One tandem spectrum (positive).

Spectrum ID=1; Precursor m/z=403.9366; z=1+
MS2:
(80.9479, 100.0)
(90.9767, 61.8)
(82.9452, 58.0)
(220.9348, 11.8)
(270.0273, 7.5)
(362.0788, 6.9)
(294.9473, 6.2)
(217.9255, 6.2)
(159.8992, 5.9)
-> Reads as inorganic or metal-containing ion. Elutes at 0.6 min.

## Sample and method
Source given for the study: environmental samples
Mass spectrometer: Q Exactive
Study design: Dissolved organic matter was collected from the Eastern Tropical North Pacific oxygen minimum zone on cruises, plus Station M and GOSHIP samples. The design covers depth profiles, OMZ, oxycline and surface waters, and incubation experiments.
Extract: solid phase extraction (PPL), methanol
Material: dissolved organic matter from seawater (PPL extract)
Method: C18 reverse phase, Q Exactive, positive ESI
Title: Lab ETNP 2017 and 2018
MassIVE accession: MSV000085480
